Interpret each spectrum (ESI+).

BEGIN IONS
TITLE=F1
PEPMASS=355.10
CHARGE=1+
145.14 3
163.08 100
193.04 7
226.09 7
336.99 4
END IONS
Ion formula probably C16H19O9+. This spectrum alone may not be enough to confirm it. RT = 16.7 min Collision energy 35.

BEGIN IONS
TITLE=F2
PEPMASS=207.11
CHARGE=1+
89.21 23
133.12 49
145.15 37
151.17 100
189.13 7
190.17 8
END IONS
Ion formula probably C11H15N2O2+. This spectrum alone may not be enough to confirm it. RT = 14.8 min Collision energy 35.

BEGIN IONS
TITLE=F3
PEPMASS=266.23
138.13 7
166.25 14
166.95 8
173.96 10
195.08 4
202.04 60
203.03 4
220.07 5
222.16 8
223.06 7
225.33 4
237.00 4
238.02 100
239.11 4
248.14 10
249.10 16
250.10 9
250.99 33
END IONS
Ion formula probably C13H32NO4+. This spectrum alone may not be enough to confirm it. RT = 16.4 min Collision energy 35.

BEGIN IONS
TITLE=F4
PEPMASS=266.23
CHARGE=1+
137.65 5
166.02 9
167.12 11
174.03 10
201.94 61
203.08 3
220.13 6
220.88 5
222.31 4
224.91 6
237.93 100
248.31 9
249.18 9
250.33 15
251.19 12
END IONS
Ion formula probably C13H32NO4+. This spectrum alone may not be enough to confirm it. RT = 15.7 min Collision energy 35.

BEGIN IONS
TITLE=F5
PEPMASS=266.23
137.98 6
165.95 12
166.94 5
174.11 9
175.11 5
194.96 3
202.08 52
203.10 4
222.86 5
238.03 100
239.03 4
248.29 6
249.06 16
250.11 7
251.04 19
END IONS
Ion formula probably C13H32NO4+. This spectrum alone may not be enough to confirm it. RT = 15.8 min Collision energy 35.

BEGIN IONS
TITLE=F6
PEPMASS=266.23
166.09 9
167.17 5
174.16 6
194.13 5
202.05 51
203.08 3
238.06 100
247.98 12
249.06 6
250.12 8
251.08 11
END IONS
Ion formula probably C13H32NO4+. This spectrum alone may not be enough to confirm it. RT = 15.9 min Collision energy 35.

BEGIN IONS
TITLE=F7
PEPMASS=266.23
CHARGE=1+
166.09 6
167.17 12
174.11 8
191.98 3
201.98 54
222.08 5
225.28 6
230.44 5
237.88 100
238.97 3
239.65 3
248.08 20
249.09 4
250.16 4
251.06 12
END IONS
Ion formula probably C13H32NO4+. This spectrum alone may not be enough to confirm it. RT = 16.8 min Collision energy 35.

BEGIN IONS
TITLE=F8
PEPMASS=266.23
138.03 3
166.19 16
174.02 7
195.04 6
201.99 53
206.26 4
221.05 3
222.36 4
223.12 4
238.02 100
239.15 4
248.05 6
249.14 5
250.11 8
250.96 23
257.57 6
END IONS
Ion formula probably C13H32NO4+. This spectrum alone may not be enough to confirm it. RT = 15.8 min Collision energy 35.

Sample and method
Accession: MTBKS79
